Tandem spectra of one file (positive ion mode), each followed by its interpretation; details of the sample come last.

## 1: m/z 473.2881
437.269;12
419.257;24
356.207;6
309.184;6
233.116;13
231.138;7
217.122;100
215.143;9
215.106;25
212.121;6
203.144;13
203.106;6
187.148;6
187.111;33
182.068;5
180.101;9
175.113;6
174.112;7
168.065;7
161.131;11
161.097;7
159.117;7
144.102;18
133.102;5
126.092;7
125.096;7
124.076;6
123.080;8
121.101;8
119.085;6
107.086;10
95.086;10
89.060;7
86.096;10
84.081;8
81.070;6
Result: Neutral losses: 2 H2O to 437.269, 3 H2O to 419.257. By mass alone: 174.112 C8H16NO3+, 159.117 C12H15+, 144.102 C7H14NO2+, 126.092 C7H12NO+, 125.096 C8H13O+, 123.080 C8H11O+, 121.101 C9H13+, 119.085 C9H11+, 107.086 C8H11+, 95.086 C7H11+, 89.060 C4H9O2+, 86.096 C5H12N+, 84.081 C5H10N+, 81.070 C6H9+. Observed at 229 s.

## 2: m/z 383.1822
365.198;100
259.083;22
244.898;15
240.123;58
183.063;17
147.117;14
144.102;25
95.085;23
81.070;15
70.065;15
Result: By mass alone: 144.102 C7H14NO2+, 95.085 C7H11+, 81.070 C6H9+, 70.065 C4H8N+. Observed at 255 s.

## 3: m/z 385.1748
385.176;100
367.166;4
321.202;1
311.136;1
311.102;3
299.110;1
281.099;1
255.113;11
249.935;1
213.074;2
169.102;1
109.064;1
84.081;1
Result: Neutral losses: H2O to 367.166. Candidate ion formulas, none certain: C21H25N2O5+ 0.65. The first would be C21H24N2O5 as [M+H]+. If C21H25N2O5+: assigned ions: 367.166 C21H23N2O4+, 311.102 C17H15N2O4+, 255.113 C15H15N2O2+, 169.102 C13H13+, 109.064 C7H9O+, 84.081 C5H10N+. Observed at 265 s.

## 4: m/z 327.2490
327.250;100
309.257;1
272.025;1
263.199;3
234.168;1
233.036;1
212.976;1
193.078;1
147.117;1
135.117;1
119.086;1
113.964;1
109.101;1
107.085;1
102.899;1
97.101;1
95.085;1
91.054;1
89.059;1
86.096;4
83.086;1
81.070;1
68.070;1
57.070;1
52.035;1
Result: By mass alone: 119.086 C9H11+, 107.085 C8H11+, 97.101 C7H13+, 95.085 C7H11+, 91.054 C7H7+, 89.059 C4H9O2+, 86.096 C5H12N+, 83.086 C6H11+, 81.070 C6H9+, 57.070 C4H9+. Observed at 317 s.

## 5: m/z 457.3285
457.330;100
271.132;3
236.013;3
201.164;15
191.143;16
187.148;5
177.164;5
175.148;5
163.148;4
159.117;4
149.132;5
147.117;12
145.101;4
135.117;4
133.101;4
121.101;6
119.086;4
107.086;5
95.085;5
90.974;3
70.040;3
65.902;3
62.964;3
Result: Tentative composition C29H45O4+. A better scan would help confirm this. (p = 0.89). Observed at 356 s.
Assigned peaks: 457.330 = C29H45O4+ (precursor); 271.132 = C17H19O3+; 201.164 = C15H21+; 191.143 = C13H19O+; 187.148 = C14H19+; 177.164 = C13H21+; 175.148 = C13H19+; 163.148 = C12H19+; 159.117 = C12H15+; 149.132 = C11H17+; 147.117 = C11H15+; 145.101 = C11H13+; 135.117 = C10H15+; 133.101 = C10H13+; 121.101 = C9H13+; 119.086 = C9H11+; 107.086 = C8H11+; 95.085 = C7H11+

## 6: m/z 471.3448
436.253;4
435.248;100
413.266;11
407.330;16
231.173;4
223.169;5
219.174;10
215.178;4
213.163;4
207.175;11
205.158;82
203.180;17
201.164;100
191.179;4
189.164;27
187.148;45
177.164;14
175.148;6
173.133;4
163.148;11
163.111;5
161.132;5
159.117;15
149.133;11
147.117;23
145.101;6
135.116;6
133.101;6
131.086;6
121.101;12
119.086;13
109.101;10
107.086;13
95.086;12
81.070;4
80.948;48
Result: Composition C30H47O4+; not identified further. (p = 1.00). Observed at 373 s.
Structure candidates, most likely first: euscaphic acid, CC1CCC2(C(=O)O)CCC3(C)C(=CCC4C5(C)CC(O)C(O)C(C)(C)C5CCC43C)C2C1(C)O as [M+H-H2O]+ (0.30); Goreishic acid I, CC1=C2C3=CCC4C5(C)CC(O)C(O)C(C)(C)C5CCC4(C)C3(C)CCC2(C(=O)O)CCC1C as [M+H]+ (0.04); 3-Oxopomolic acid, CC1CCC2(C(=O)O)CCC3(C)C(=CCC4C5(C)CCC(=O)C(C)(C)C5CCC43C)C2C1(C)O as [M+H]+ (0.03); other (0.63)
Assigned peaks: 407.330 = C29H43O+; 223.169 = C14H23O2+; 219.174 = C15H23O+; 213.163 = C16H21+; 207.175 = C14H23O+; 205.158 = C14H21O+; 203.180 = C15H23+; 201.164 = C15H21+; 191.179 = C14H23+; 189.164 = C14H21+; 187.148 = C14H19+; 177.164 = C13H21+; 175.148 = C13H19+; 163.148 = C12H19+; 163.111 = C11H15O+; 161.132 = C12H17+; 159.117 = C12H15+; 149.133 = C11H17+; 147.117 = C11H15+; 145.101 = C11H13+; 135.116 = C10H15+; 133.101 = C10H13+; 131.086 = C10H11+; 121.101 = C9H13+; 119.086 = C9H11+; 109.101 = C8H13+; 107.086 = C8H11+; 95.086 = C7H11+

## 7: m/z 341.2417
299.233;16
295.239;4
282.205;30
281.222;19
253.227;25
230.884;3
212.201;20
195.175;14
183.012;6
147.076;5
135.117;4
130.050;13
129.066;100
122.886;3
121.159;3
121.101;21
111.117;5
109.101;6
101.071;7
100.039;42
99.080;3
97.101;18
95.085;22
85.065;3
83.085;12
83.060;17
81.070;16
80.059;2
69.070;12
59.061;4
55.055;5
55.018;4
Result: Ion C18H33N2O4+, likely [M+H]+ of C18H32N2O4; structure open. (p = 0.75). Observed at 383 s.
Assigned peaks: 299.233 = C16H31N2O3+; 295.239 = C17H31N2O2+; 281.222 = C16H29N2O2+; 253.227 = C15H29N2O+; 212.201 = C13H26NO+; 195.175 = C13H23O+; 147.076 = C5H11N2O3+; 135.117 = C10H15+; 130.050 = C5H8NO3+; 129.066 = C5H9N2O2+; 121.101 = C9H13+; 111.117 = C8H15+; 109.101 = C8H13+; 101.071 = C4H9N2O+; 100.039 = C4H6NO2+; 97.101 = C7H13+; 95.085 = C7H11+; 83.085 = C6H11+; 83.060 = C4H7N2+; 81.070 = C6H9+; 69.070 = C5H9+; 59.061 = C2H7N2+; 55.055 = C4H7+

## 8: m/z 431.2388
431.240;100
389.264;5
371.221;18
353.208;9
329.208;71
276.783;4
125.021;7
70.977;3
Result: Tentative composition C23H36NaO6+. (p = 0.86). Observed at 397 s.
Assigned peaks: 431.240 = C23H36NaO6+ (precursor); 371.221 = C23H31O4+; 353.208 = C21H30NaO3+; 329.208 = C19H30NaO3+; 125.021 = C4H6NaO3+

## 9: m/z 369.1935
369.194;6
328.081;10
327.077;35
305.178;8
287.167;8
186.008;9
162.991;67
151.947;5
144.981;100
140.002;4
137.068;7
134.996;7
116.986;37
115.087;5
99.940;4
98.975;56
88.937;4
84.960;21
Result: Probably not a sample metabolite as such: calcium adduct ion, CaC18H33O5+. (p = 0.63). Observed at 405 s.

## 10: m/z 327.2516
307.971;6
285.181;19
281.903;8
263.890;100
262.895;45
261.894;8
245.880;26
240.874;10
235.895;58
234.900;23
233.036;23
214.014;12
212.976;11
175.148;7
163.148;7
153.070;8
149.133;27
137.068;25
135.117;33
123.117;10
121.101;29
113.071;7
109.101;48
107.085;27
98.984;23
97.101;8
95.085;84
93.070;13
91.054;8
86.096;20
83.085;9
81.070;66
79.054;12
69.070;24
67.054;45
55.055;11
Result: By mass alone: 163.148 C12H19+, 149.133 C11H17+, 135.117 C10H15+, 123.117 C9H15+, 121.101 C9H13+, 113.071 C5H9N2O+, 109.101 C8H13+, 107.085 C8H11+, 97.101 C7H13+, 95.085 C7H11+, 93.070 C7H9+, 91.054 C7H7+, 86.096 C5H12N+, 83.085 C6H11+, 81.070 C6H9+, 79.054 C6H7+, 69.070 C5H9+, 67.054 C5H7+, 55.055 C4H7+. Observed at 407 s.

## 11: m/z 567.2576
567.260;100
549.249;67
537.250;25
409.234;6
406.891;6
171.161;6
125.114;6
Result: Neutral losses: H2O to 549.249. Observed at 413 s.

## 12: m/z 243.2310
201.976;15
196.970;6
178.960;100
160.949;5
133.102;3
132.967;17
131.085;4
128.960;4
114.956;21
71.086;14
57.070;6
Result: Tentative composition C15H31O2+. Another ion of the same compound would help confirm this. Some main peaks are unassigned, so the spectrum may be mixed. Observed at 413 s.

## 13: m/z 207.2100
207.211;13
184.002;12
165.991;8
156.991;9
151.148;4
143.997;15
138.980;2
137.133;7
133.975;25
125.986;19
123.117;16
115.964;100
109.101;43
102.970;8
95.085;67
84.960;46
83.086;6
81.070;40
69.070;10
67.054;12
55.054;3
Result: Composition C15H27+; not identified further. Some main peaks are unassigned, so the spectrum may be mixed. Observed at 414 s.

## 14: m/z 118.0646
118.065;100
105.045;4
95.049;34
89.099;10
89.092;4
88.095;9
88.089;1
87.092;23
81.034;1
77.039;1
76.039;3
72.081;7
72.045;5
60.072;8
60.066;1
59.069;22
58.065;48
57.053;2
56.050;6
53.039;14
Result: Tentative composition C8H8N+. Observed at 426 s.

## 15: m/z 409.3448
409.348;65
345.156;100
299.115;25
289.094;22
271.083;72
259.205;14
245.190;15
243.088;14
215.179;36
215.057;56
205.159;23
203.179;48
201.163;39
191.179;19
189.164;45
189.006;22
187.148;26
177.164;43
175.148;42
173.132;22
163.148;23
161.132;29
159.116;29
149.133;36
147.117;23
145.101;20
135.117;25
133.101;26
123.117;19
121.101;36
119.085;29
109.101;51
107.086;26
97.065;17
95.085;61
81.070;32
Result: Composition C29H45O+; not identified further. A better scan would help confirm this. (p = 0.98). Observed at 432 s.
Assigned peaks: 409.348 = C29H45O+ (precursor); 259.205 = C18H27O+; 245.190 = C17H25O+; 215.179 = C16H23+; 205.159 = C14H21O+; 203.179 = C15H23+; 201.163 = C15H21+; 191.179 = C14H23+; 189.164 = C14H21+; 187.148 = C14H19+; 177.164 = C13H21+; 175.148 = C13H19+; 173.132 = C13H17+; 163.148 = C12H19+; 161.132 = C12H17+; 159.116 = C12H15+; 149.133 = C11H17+; 147.117 = C11H15+; 145.101 = C11H13+; 135.117 = C10H15+; 133.101 = C10H13+; 123.117 = C9H15+; 121.101 = C9H13+; 119.085 = C9H11+; 109.101 = C8H13+; 107.086 = C8H11+; 97.065 = C6H9O+; 95.085 = C7H11+; 81.070 = C6H9+

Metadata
Organism or sample type: Gorilla gorilla
Acquired on: Q Exactive
Extract: 50% methanol
Method: LC-MS/MS, Q Exactive, DDA
Material: feces
Data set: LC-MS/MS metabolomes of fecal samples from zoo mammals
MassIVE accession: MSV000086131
